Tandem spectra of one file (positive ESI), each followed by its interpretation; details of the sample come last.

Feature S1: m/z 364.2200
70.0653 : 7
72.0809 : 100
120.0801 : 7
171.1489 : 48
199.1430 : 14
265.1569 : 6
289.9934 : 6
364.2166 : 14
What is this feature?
[M+H]+ of C19H29N3O4; probably Val-Val-Phe, CC(C)C(N)C(=O)NC(C(=O)NC(Cc1ccccc1)C(=O)O)C(C)C or a near isomer. Class: Polypeptides. Observed at 169 s.
Structure candidates for C19H29N3O4 [M+H]+, most likely first: Val-Val-Phe, CC(C)C(N)C(=O)NC(C(=O)NC(Cc1ccccc1)C(=O)O)C(C)C, p=0.76; none of these, p=0.24
Assigned peaks: m/z 70.0653 C4H8N+; m/z 72.0809 C4H10N+; m/z 120.0801 C8H10N+; m/z 171.1489 C9H19N2O+; m/z 199.1430 C10H19N2O2+

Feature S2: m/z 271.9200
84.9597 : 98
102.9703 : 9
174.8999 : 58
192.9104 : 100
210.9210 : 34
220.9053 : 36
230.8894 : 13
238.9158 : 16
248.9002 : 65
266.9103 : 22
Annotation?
Likely inorganic or metal-containing ion. Observed at 718 s.

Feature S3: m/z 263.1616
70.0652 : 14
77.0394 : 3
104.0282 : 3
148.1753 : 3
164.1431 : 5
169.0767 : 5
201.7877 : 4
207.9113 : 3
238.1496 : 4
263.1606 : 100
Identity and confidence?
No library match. No confident formula. Low-mass fragments fit 70.0652 C4H8N+. Observed at 177 s.

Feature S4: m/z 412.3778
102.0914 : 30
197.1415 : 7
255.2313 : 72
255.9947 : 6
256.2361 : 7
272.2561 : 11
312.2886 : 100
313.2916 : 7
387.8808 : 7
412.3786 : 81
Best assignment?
C25H50NO3+; most likely C25H49NO3 as [M+H]+. No structure assigned. Class: Fatty Acyls. Observed at 394 s.
Structure candidates for C25H49NO3 [M+H]+, most likely first: CCCCCCCCCCCCCC(=O)OCCN1C(C)(C)CC(O)CC1(C)C (in silico), p=0.18; none of these, p=0.82
Assigned peaks: m/z 102.0914 C5H12NO+; m/z 255.2313 C16H31O2+; m/z 312.2886 C19H38NO2+; m/z 412.3786 C25H50NO3+ (precursor)

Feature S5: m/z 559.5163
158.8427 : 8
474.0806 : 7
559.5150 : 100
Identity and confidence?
Ion formula C34H68N2NaO2+; adduct and structure open. Another ion of the same compound would help confirm this. Observed at 557 s.

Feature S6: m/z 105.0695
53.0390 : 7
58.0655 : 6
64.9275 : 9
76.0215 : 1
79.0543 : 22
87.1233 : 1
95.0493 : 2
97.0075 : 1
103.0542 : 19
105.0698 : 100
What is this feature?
Ion formula C8H9+; adduct and structure open. Observed at 313 s.

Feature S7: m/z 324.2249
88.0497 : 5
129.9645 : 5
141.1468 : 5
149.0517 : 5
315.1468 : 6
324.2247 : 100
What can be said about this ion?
Ion formula C15H31N3NaO3+; adduct and structure open. Another ion of the same compound would help confirm this. Observed at 81 s.

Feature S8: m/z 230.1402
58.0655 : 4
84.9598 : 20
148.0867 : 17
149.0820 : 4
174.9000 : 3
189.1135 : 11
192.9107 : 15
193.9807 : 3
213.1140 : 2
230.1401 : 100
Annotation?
Tentative composition C12H16N5+. Observed at 714 s.

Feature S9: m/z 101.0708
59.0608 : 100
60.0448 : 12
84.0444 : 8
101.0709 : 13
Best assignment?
C4H9N2O+; most likely C4H8N2O as [M+H]+. No structure assigned. Class: Carboxylic acids and derivatives. Observed at 707 s.
Structure candidates for C4H8N2O [M+H]+, most likely first: N-(1-aminoethylidene)acetamide, CC(=O)N=C(C)N, p=0.20; N-(methyliminomethyl)acetamide, CN=CNC(C)=O, p=0.05; none of these, p=0.75
Assigned peaks: m/z 59.0608 C2H7N2+; m/z 60.0448 C2H6NO+; m/z 84.0444 C4H6NO+; m/z 101.0709 C4H9N2O+ (precursor)

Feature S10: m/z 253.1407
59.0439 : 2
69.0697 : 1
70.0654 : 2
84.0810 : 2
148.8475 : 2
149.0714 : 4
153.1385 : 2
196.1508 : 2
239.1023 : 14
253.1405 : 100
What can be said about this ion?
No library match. No confident formula. Low-mass fragments fit 84.0810 C5H10N+, 70.0654 C4H8N+, 69.0697 C5H9+. Observed at 162 s.

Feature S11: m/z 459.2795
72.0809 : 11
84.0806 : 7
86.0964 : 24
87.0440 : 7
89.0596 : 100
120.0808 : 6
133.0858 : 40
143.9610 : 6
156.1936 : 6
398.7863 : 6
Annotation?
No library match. No confident formula. Low-mass fragments fit 133.0858 C6H13O3+, 120.0808 C8H10N+, 89.0596 C4H9O2+, 87.0440 C4H7O2+, 86.0964 C5H12N+, 84.0806 C5H10N+, 72.0809 C4H10N+. Observed at 165 s.

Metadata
Organism: Rattus
MS platform: Q Exactive
Study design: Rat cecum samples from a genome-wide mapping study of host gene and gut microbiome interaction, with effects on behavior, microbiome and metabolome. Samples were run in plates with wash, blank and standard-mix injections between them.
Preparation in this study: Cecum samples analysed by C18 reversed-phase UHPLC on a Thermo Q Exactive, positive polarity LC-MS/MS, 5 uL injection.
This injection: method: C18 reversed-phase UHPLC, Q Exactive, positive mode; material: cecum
Data set: SEED - Rat Cecum
Tags: SEED, CMI, rat, cecum
Accession: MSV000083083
